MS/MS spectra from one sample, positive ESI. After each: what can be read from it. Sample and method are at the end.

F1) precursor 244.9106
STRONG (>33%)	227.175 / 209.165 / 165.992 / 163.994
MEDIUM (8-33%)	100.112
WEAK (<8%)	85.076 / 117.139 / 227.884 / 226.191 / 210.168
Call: No confident match or formula. tR 9.6 min.

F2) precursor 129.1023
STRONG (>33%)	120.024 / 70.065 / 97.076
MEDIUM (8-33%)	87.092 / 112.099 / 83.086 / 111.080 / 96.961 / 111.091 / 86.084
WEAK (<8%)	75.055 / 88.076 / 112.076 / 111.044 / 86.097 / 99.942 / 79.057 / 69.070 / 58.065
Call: Ion C6H13N2O+, likely [M+H]+ of C6H12N2O; structure open. tR 9.7 min.

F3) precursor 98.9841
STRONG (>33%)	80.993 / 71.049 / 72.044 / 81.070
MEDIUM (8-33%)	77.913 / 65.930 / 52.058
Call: Unknown. tR 9.9 min.

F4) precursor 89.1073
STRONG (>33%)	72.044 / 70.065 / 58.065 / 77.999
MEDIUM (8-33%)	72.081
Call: Ion C4H13N2+, likely [M+H]+ of C4H12N2; structure open. Much of the strong signal is not assigned to this ion. tR 9.9 min.

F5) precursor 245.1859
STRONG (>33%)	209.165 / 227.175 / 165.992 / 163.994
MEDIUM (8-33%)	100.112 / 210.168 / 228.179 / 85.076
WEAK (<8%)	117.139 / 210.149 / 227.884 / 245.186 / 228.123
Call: Ion C12H25N2O3+, likely [M+H]+ of C12H24N2O3; structure open. tR 9.9 min.
Peak assignments: 85.076 C4H9N2+; 100.112 C6H14N+; 117.139 C6H17N2+; 209.165 C12H21N2O+ loss of 2 H2O; 210.149 C12H20NO2+ loss of H2O + NH3; 227.175 C12H23N2O2+ loss of H2O; 245.186 C12H25N2O3+ precursor
Structure candidates for C12H24N2O3 [M+H]+, most likely first: 0.14 6-(6-aminohexylamino)-6-oxohexanoic acid, NCCCCCCNC(=O)CCCCC(=O)O (in silico); 0.86 something else

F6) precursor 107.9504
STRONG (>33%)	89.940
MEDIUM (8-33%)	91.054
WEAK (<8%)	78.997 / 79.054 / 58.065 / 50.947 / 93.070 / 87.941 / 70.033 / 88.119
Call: Losses from the precursor: H2O to 89.940. tR 10.1 min.

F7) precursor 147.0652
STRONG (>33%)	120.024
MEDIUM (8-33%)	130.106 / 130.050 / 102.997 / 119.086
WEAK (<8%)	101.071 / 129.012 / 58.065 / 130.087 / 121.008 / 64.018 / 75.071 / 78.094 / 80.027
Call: Ion formula probably C6H11O4+. Much of the strong signal is not assigned to this ion. tR 10.3 min.

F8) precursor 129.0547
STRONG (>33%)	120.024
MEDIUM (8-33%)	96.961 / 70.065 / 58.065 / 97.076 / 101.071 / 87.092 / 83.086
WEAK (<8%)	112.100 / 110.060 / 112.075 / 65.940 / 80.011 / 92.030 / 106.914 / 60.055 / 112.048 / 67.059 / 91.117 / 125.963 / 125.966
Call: No annotation. tR 10.3 min.

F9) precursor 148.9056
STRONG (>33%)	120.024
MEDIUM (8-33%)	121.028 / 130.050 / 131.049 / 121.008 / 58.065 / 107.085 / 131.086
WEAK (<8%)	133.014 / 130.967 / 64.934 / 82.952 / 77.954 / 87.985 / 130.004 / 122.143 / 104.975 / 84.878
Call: Unassigned. tR 10.4 min.

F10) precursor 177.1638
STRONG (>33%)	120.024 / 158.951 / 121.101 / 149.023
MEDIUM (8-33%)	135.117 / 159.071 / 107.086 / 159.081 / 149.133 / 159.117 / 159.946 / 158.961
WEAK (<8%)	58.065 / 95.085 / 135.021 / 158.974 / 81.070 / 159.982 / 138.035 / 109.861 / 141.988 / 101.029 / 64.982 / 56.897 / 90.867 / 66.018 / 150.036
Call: Ion formula probably C13H21+. Much of the strong signal is not assigned to this ion. tR 10.5 min.

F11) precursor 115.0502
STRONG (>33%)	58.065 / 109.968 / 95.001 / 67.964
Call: Ion formula probably C4H7N2O2+. Much of the strong signal is not assigned to this ion. tR 10.6 min.

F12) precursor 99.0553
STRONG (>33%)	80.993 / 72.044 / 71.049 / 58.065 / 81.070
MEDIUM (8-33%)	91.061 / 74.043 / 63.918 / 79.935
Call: Ion formula probably C4H7N2O+. Much of the strong signal is not assigned to this ion. tR 10.6 min.

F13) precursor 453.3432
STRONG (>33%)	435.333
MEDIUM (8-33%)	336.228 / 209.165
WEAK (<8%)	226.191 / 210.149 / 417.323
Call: [M+H]+ of C24H44N4O4; best candidate, uncertain: O=C1CCCCC(=O)NCCCCCCNC(=O)CCCCC(=O)NCCCCCCN1. Likely class: Lactams. tR 10.6 min.
Peak assignments: 209.165 C12H21N2O+; 226.191 C12H24N3O+; 336.228 C18H30N3O3+; 435.333 C24H43N4O3+ loss of H2O
Structure candidates for C24H44N4O4 [M+H]+, most likely first: 0.64 O=C1CCCCC(=O)NCCCCCCNC(=O)CCCCC(=O)NCCCCCCN1; 0.08 O=C1CCCCCNC(=O)CCCCCNC(=O)CCCCCNC(=O)CCCCCN1; 0.28 something else

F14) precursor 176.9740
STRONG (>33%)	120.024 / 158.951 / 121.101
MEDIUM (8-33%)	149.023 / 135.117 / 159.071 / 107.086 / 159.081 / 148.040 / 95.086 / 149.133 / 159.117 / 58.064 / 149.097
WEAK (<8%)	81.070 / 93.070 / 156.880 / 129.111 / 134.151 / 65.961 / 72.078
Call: No annotation. tR 10.7 min.

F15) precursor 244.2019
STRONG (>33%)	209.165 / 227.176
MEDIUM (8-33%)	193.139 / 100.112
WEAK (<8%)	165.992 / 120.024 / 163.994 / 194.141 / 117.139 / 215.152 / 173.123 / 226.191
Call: Ion C12H26N3O2+, likely [M+H]+ of C12H25N3O2; structure open. tR 10.8 min.
Peak assignments: 100.112 C6H14N+; 209.165 C12H21N2O+ loss of H2O + NH3; 227.176 C12H23N2O2+ loss of NH3
Structure candidates for C12H25N3O2 [M+H]+, most likely first: 0.14 N'-(6-aminohexyl)hexanediamide, NCCCCCCNC(=O)CCCCC(N)=O; 0.86 something else

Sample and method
Source given for the study: environmental samples
Mass spectrometer: LTQ Orbitrap Velos Pro
Time: day 7
Setting: East Elk stream
Health: hydraulic fracturing unimpacted
Treatment: DBNPA biocide
Material: stream water
Microcosm type: biotic
Project: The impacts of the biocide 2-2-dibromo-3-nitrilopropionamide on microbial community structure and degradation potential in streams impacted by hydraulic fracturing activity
